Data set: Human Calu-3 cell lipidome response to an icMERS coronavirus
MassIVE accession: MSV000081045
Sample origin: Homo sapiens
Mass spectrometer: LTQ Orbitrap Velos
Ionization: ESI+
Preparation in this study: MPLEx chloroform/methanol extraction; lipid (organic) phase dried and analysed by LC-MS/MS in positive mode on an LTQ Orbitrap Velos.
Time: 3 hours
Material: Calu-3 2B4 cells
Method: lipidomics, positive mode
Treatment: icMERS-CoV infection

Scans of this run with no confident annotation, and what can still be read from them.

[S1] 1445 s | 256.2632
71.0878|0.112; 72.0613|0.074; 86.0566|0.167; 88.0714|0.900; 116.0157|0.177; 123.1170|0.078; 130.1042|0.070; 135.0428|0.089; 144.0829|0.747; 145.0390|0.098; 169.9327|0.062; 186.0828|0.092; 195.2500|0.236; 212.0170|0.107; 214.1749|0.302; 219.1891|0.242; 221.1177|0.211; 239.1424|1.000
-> Ion formula probably C16H34NO+. This scan alone may not settle the call.

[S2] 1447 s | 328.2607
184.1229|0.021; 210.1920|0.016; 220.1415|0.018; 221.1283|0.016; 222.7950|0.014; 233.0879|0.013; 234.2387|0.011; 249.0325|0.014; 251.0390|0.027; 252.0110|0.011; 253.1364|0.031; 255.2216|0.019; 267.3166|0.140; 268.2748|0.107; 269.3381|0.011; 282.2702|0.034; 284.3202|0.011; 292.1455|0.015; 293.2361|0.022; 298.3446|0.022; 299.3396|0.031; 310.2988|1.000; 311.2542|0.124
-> Ion formula C20H35NNaO+; adduct and structure open. This ion alone may not settle the call. Much of the strong signal is not assigned to this ion.

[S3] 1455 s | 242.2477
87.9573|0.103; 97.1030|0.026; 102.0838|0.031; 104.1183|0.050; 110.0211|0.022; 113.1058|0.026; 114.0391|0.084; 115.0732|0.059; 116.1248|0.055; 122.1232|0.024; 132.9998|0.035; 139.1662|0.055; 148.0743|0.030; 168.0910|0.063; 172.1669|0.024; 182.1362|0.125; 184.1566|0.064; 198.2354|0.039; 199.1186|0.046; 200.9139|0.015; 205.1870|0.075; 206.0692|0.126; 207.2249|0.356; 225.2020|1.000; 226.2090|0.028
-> Ion formula probably C15H32NO+. This scan alone may not settle the call. Much of the strong signal is not assigned to this ion.

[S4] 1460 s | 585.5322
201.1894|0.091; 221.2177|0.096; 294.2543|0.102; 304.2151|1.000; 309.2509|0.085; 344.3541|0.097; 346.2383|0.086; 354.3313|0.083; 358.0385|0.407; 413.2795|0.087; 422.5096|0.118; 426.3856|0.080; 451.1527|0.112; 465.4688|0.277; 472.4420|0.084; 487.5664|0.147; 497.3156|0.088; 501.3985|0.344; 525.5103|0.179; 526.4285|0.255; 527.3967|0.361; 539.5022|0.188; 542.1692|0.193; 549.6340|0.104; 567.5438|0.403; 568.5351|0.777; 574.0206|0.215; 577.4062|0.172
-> Ion formula C36H70N2NaO2+; adduct and structure open. This ion alone may not settle the call.

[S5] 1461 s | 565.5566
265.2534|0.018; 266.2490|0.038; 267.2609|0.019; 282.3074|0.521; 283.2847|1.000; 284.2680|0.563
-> Ion formula probably C36H71N2O2+. The selected precursor is its M+2 isotope peak.

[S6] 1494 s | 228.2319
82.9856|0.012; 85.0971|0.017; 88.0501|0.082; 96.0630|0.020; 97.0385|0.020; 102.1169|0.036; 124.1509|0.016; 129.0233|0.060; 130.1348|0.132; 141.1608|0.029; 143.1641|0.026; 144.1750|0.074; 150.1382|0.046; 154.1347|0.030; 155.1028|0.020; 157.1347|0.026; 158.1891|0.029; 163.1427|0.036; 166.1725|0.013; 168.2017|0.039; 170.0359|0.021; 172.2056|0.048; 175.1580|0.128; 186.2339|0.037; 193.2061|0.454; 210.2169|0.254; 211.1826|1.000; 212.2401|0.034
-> Ion formula probably C14H30NO+. Much of the strong signal is not assigned to this ion.

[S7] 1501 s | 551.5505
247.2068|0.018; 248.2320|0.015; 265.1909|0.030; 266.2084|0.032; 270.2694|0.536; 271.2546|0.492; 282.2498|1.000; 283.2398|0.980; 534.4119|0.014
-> Ion formula C35H71N2O2+; adduct and structure open. This scan alone may not settle the call. Much of the strong signal is not assigned to this ion.

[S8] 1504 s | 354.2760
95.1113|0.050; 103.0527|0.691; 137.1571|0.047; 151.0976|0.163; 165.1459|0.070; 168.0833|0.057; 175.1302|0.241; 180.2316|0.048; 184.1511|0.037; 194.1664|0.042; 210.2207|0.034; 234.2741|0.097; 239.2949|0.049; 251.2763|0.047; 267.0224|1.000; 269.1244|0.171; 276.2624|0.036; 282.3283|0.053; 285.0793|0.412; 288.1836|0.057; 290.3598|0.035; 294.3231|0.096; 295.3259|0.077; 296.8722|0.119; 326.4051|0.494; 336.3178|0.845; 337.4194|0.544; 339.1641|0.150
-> Ion formula C22H37NNaO+; adduct and structure open. This ion alone may not settle the call. Much of the strong signal is not assigned to this ion.

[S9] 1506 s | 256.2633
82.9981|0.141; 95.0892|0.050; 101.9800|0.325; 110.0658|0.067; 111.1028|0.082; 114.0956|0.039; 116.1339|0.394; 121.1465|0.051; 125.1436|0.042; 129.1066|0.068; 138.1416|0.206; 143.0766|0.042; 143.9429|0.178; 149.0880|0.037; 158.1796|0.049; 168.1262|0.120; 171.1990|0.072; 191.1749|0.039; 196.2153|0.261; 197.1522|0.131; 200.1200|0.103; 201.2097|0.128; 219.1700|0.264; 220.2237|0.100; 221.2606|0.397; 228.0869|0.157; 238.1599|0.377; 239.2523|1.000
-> Ion formula probably C16H34NO+. This scan alone may not settle the call. Much of the strong signal is not assigned to this ion.

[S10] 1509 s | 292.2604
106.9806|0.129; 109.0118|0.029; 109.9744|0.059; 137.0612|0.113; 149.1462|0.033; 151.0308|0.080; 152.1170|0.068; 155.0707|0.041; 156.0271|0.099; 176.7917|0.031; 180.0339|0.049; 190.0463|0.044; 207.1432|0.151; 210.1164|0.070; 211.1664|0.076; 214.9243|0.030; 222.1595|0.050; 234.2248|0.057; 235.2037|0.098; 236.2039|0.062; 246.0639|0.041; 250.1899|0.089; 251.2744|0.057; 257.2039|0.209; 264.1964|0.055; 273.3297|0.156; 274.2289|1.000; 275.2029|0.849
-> Ion formula probably C17H35NNaO+. This ion alone may not settle the call. Much of the strong signal is not assigned to this ion.

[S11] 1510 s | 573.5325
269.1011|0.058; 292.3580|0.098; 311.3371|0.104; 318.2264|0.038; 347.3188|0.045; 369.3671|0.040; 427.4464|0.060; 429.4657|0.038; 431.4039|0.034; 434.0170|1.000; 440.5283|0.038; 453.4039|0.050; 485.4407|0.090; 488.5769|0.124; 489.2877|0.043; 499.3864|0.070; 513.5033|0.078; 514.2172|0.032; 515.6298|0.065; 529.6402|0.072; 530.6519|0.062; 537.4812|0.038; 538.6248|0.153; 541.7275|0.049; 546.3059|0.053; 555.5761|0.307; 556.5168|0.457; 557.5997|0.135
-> Ion formula C35H70N2NaO2+; adduct and structure open. This ion alone may not settle the call. Much of the strong signal is not assigned to this ion.

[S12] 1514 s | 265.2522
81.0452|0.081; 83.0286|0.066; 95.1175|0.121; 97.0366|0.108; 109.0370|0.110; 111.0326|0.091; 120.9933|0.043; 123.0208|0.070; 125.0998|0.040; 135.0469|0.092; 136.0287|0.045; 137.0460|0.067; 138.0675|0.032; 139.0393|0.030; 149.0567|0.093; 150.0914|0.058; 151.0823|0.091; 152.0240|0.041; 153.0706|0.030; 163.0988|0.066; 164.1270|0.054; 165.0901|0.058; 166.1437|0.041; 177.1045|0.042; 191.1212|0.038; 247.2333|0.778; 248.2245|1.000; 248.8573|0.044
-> Ion formula C18H33O+; adduct and structure open. This scan alone may not settle the call.

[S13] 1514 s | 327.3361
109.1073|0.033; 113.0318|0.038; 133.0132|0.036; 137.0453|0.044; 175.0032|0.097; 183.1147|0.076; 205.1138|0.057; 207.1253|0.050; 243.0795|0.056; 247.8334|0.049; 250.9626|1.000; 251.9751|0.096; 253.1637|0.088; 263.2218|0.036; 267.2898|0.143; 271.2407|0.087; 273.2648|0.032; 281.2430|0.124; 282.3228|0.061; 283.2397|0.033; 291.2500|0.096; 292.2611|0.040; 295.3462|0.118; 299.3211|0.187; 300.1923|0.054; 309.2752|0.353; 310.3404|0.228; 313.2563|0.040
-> Ion formula C20H43N2O+; adduct and structure open. This scan alone may not settle the call. Much of the strong signal is not assigned to this ion.

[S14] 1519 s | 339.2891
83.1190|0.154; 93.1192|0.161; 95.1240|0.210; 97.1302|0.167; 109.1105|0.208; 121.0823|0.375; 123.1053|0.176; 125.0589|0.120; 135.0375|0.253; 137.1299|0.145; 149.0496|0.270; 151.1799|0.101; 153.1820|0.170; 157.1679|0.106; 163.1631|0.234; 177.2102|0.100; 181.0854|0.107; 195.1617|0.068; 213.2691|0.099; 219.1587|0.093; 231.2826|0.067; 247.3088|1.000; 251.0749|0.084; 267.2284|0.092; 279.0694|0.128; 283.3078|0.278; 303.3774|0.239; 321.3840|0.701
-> Ion formula C21H39O3+; adduct and structure open. This scan alone may not settle the call. Much of the strong signal is not assigned to this ion.

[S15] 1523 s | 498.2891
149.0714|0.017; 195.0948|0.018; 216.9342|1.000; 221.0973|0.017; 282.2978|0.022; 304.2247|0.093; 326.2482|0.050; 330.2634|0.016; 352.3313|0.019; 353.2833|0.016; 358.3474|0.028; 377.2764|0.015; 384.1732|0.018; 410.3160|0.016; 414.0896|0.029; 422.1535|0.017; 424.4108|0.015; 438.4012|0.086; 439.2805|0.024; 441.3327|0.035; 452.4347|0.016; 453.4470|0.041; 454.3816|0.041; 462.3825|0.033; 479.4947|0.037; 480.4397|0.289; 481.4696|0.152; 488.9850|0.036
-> Ion formula probably C26H44NO6S+. This scan alone may not settle the call. Much of the strong signal is not assigned to this ion.

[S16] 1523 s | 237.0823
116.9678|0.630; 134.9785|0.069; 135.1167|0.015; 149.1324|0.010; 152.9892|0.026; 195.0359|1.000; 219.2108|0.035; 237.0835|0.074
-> Reads as calcium adduct ion (CaC8H21O3S+).

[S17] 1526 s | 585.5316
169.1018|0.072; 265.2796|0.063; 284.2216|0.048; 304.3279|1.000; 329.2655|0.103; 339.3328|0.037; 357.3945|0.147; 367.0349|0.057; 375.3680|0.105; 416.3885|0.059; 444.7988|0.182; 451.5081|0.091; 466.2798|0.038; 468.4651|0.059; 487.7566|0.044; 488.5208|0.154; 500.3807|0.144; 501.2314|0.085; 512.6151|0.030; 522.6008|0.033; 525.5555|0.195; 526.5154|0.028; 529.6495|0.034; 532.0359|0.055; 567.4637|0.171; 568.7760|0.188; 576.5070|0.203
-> Ion formula probably C36H70N2NaO2+. This ion alone may not settle the call. Much of the strong signal is not assigned to this ion.

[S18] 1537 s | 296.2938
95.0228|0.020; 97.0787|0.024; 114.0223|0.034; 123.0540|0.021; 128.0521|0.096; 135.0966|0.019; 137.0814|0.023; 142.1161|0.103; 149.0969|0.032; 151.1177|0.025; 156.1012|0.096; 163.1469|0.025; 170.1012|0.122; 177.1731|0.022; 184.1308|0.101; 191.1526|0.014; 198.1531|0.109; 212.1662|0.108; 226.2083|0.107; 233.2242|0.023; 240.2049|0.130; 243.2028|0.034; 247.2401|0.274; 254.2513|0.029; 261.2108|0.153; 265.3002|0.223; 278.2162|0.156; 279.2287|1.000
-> Ion formula probably C19H38NO+. This scan alone may not settle the call. Much of the strong signal is not assigned to this ion.

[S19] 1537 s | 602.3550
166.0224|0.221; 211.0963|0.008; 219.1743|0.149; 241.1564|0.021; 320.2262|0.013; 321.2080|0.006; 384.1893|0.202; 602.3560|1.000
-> [M+Na]+ of C34H49N3O5, probably Cn1c(=O)n(Cc2cc(C(C)(C)C)c(O)c(C(C)(C)C)c2)c(=O)n(Cc2cc(C(C)(C)C)c(O)c(C(C)(C)C)c2)c1=O. Likely class: Benzene and substituted derivatives.
Assigned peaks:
- 166.0224 C4H5N3NaO3+
- 219.1743 C15H23O+ from *Cc1cc(C(C)(C)C)c(O)c(C(C)(C)C)c1
- 241.1564 C15H22NaO+
- 384.1893 C19H27N3NaO4+
- 602.3560 C34H49N3NaO5+ (precursor)
Structure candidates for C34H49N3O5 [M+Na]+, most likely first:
- Cn1c(=O)n(Cc2cc(C(C)(C)C)c(O)c(C(C)(C)C)c2)c(=O)n(Cc2cc(C(C)(C)C)c(O)c(C(C)(C)C)c2)c1=O 77%
- none of these 23%
